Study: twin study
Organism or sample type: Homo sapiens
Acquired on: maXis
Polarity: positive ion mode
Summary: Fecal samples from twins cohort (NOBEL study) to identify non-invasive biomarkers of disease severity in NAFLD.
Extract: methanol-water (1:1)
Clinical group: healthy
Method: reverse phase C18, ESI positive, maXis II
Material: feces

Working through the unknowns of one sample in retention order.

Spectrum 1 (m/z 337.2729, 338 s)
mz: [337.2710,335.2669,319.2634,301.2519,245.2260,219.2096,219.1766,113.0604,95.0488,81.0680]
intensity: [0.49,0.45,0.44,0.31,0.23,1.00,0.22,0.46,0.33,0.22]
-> Best ion formula, uncertain: C21H37O3+. This scan alone may not settle the call.

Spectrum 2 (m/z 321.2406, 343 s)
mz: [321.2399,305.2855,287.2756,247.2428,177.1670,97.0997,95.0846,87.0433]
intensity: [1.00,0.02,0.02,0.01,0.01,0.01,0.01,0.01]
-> Best ion formula, uncertain: C18H34NaO3+. This scan alone may not settle the call.

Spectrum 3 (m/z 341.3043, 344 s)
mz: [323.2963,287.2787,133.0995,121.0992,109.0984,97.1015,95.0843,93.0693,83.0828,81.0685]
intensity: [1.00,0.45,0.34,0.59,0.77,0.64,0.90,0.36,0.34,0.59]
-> Ion formula C21H41O3+; adduct and structure open.

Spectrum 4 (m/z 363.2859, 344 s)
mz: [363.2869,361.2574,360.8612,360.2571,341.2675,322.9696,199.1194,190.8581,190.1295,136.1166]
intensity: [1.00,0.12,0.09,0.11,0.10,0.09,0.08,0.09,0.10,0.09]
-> Ion formula C21H40NaO3+; adduct and structure open. Another ion of the same compound would help confirm this.

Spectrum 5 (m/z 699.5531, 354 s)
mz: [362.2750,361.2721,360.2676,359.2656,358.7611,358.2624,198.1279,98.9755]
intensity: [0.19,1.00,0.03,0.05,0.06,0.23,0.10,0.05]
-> Best ion formula, uncertain: C42H76NaO6+.
Peak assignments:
- 361.2721 C23H37O3+

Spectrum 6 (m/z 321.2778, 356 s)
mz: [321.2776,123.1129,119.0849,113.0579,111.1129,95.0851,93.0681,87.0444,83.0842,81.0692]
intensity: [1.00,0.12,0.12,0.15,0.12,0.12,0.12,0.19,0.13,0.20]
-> Best ion formula, uncertain: C21H37O2+.

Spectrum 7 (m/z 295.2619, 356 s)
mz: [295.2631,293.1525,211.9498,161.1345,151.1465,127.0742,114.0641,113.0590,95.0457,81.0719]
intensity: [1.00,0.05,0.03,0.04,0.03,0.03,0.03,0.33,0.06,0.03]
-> Ion formula C19H35O2+; adduct and structure open. This scan alone may not settle the call.
Peak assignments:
- 113.0590 C6H9O2+
- 127.0742 C7H11O2+
- 151.1465 C11H19+
- 295.2631 C19H35O2+ (precursor)

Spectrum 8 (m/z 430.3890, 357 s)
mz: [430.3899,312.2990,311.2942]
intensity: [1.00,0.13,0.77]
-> Tentatively bis(2-hydroxyethyl)-methyl-(2-octadecanoyloxyethyl)azanium, CCCCCCCCCCCCCCCCCC(=O)OCC[N+](C)(CCO)CCO or a related isomer (C25H52NO4, [M]+).
Peak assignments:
- 311.2942 C20H39O2+
- 430.3899 C25H52NO4+ (precursor)
Possible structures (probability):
- bis(2-hydroxyethyl)-methyl-(2-octadecanoyloxyethyl)azanium, CCCCCCCCCCCCCCCCCC(=O)OCC[N+](C)(CCO)CCO as [M]+, p=0.62
- 2-(2-prop-2-enoxyethoxy)ethyl octadecanoate, C=CCOCCOCCOC(=O)CCCCCCCCCCCCCCCCC as [M+NH4]+, p=0.04
- 2-[2-[2-(methylamino)ethoxy]ethoxy]ethyl octadecanoate, CCCCCCCCCCCCCCCCCC(=O)OCCOCCOCCNC as [M+H]+, p=0.03
- none of these, p=0.31

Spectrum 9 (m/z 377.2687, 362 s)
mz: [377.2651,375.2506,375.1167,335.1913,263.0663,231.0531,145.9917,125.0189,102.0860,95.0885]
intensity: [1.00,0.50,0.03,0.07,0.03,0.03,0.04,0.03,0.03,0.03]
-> Best ion formula, uncertain: C23H37O4+. This scan alone may not settle the call.

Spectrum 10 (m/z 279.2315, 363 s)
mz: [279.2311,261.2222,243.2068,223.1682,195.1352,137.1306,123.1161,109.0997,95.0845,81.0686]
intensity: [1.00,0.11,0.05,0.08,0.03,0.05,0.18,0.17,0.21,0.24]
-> Likely the lipid FA 18:3 (C18H30O2, [M+H]+).
Peak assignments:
- 81.0686 C6H9+
- 95.0845 C7H11+
- 109.0997 C8H13+
- 123.1161 C9H15+
- 223.1682 C14H23O2+ loss of C4H8
- 279.2311 C18H31O2+ (precursor)

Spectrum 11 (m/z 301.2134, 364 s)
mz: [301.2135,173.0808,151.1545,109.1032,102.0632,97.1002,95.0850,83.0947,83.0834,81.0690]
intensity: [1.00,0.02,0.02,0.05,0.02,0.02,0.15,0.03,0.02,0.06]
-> Ion formula C18H30NaO2+; adduct and structure open. Another ion of the same compound would help confirm this.

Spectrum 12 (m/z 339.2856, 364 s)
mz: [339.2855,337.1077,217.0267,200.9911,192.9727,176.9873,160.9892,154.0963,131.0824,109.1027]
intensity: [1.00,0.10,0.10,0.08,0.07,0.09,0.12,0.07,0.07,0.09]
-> Ion formula C19H40NaO3+; adduct and structure open. Another ion of the same compound would help confirm this.

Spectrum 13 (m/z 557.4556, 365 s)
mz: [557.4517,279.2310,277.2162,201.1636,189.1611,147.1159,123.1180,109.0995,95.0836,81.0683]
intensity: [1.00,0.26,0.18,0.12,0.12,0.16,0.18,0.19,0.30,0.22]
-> Best ion formula, uncertain: C36H61O4+. This scan alone may not settle the call.

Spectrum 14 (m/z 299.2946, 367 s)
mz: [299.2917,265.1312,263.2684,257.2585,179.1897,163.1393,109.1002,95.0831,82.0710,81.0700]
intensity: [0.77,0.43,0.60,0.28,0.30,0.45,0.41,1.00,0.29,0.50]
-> Best ion formula, uncertain: C19H39O2+. Much of the strong signal is not assigned to this ion.

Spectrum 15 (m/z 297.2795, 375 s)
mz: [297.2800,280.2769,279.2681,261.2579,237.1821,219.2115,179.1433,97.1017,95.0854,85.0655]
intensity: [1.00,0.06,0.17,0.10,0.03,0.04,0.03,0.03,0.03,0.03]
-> Losses from the precursor: H2O to 279.2681, 2 H2O to 261.2579. By mass alone: 97.1017 C7H13+, 95.0854 C7H11+.

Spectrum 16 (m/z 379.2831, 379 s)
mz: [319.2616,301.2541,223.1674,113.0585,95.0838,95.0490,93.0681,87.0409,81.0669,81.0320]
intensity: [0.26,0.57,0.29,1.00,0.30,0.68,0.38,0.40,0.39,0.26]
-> Best ion formula, uncertain: C23H39O4+. This scan alone may not settle the call.

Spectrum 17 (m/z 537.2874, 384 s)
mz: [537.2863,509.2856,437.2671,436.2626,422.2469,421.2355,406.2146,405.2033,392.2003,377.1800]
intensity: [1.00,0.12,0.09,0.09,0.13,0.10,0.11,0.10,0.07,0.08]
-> Best ion formula, uncertain: C33H37N4O3+. This scan alone may not settle the call.
Peak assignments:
- 392.2003 C28H26NO+
- 406.2146 C29H28NO+
- 421.2355 C28H29N4+
- 422.2469 C30H32NO+
- 436.2626 C31H34NO+
- 437.2671 C29H33N4+
- 509.2856 C32H37N4O2+ loss of CO
- 537.2863 C33H37N4O3+ (precursor)

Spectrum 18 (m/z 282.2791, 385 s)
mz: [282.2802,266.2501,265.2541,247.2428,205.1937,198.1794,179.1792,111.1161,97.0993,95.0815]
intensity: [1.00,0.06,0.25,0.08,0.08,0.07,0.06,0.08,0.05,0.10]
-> By mass alone: 111.1161 C8H15+.

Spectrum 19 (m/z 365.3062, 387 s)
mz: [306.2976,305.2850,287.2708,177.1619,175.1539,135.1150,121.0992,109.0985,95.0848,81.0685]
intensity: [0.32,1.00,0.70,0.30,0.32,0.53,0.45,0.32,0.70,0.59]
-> Best ion formula, uncertain: C23H41O3+.

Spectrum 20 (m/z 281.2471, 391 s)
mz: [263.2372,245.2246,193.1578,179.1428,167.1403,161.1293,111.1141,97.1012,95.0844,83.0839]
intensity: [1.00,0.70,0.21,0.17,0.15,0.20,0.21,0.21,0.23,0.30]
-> Likely formula C18H32O2 ([M+H]+, ion C18H33O2+). Class: Fatty Acyls.
Peak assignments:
- 95.0844 C7H11+
- 97.1012 C7H13+
- 179.1428 C12H19O+
- 193.1578 C13H21O+ loss of C5H12O
- 245.2246 C18H29+ loss of 2 H2O
- 263.2372 C18H31O+ loss of H2O

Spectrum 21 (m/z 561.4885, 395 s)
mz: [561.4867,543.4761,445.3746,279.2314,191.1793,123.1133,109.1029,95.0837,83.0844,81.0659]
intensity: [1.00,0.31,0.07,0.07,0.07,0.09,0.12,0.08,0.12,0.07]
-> Best ion formula, uncertain: C36H65O4+.

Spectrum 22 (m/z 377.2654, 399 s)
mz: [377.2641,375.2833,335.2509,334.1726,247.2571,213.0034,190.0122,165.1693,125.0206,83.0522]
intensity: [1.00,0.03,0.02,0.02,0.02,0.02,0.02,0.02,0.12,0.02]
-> Best ion formula, uncertain: C23H37O4+. This scan alone may not settle the call.

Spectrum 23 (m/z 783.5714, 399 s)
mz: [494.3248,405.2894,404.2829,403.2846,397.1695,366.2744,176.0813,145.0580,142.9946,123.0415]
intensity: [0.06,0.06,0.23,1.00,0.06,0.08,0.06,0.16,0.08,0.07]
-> Tentatively CC(CCC(=O)O)C1CCC2C3C(O)CC4CC(OC(=O)CCC(C)C5CCC6C7C(O)CC8CC(O)CCC8(C)C7CC(O)C56C)CCC4(C)C3CCC12C or a related isomer (C48H78O8, [M+H]+). This scan alone may not settle the call.
Peak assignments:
- 403.2846 C25H39O4+
Possible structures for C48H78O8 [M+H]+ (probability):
- CC(CCC(=O)O)C1CCC2C3C(O)CC4CC(OC(=O)CCC(C)C5CCC6C7C(O)CC8CC(O)CCC8(C)C7CC(O)C56C)CCC4(C)C3CCC12C, p=0.31
- CC(CCC(=O)OC1CCC2(C)C(C1)CC(O)C1C2CC(O)C2(C)C(C(C)CCC(=O)O)CCC12)C1CCC2C3CCC4CC(O)CCC4(C)C3CC(O)C12C, p=0.08
- CC(CCC(=O)OC1CCC2(C)C(C1)CC(O)C1C2CC(O)C2(C)C(C(C)CCC(=O)O)CCC12)C1CCC2C3C(O)CC4CC(O)CCC4(C)C3CCC12C, p=0.05
- none of these, p=0.56

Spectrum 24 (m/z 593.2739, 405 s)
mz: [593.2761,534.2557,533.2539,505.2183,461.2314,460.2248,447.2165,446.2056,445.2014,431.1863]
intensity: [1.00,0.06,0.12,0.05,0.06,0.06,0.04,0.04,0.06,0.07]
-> Best ion formula, uncertain: C35H37N4O5+.
Peak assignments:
- 431.1863 C28H23N4O+
- 446.2056 C26H28N3O4+
- 447.2165 C29H27N4O+
- 460.2248 C32H30NO2+
- 461.2314 C30H29N4O+
- 505.2183 C31H29N4O3+ loss of C4H8O2
- 533.2539 C33H33N4O3+ loss of C2H4O2
- 593.2761 C35H37N4O5+ (precursor)
Possible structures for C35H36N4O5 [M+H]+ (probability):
- C=Cc1c(C)c2[nH]c1=CC1=NC(=CC3=NC(=CC4=C(C)C(=CO)C(=N4)C=2)C(C)=C3CCC(=O)OC)C(CCC(=O)OC)=C1C, p=0.09
- C=CC=C1c2cc3[nH]c(cc4nc(cc5[nH]c(cc(n2)C1(C)O)c(C=C)c5C)C(C)=C4CCC(=O)O)c(CCC(=O)O)c3C, p=0.05
- none of these, p=0.86

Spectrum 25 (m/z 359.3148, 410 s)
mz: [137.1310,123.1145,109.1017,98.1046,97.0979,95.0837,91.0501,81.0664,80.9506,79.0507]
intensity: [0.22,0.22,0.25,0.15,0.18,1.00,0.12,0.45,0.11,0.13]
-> Ion formula C21H43O4+; adduct and structure open. This scan alone may not settle the call. Much of the strong signal is not assigned to this ion.

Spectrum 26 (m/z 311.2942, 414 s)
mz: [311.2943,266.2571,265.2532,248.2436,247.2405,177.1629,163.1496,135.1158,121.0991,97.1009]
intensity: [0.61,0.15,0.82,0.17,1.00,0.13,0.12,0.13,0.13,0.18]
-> Ion formula C20H39O2+; adduct and structure open. This scan alone may not settle the call.

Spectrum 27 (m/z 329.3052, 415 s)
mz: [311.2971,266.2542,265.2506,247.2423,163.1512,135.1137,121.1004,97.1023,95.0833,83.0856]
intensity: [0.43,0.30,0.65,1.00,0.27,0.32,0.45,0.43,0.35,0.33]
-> Ion formula C20H41O3+; adduct and structure open. This scan alone may not settle the call.
Peak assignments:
- 83.0856 C6H11+
- 121.1004 C9H13+
- 247.2423 C18H31+ loss of C2H10O3
- 265.2506 C18H33O+ loss of C2H8O2

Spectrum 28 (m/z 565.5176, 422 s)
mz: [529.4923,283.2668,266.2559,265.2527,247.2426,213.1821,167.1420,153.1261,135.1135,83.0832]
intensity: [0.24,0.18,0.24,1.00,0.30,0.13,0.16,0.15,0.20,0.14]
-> Ion formula C36H69O4+; adduct and structure open. Class: Fatty Acyls. This scan alone may not settle the call.
Peak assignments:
- 153.1261 C10H17O+
- 167.1420 C11H19O+
- 265.2527 C18H33O+
- 529.4923 C36H65O2+ loss of 2 H2O

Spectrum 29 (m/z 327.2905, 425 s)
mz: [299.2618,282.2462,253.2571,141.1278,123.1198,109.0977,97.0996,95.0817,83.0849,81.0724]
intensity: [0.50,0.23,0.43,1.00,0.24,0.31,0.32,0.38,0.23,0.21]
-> Best ion formula, uncertain: C20H39O3+. This scan alone may not settle the call. Much of the strong signal is not assigned to this ion.

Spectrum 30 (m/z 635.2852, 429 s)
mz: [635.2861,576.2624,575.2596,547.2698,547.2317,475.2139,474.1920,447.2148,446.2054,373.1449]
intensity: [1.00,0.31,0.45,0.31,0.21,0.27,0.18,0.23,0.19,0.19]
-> Losses from the precursor: C2H4O2 to 575.2596.
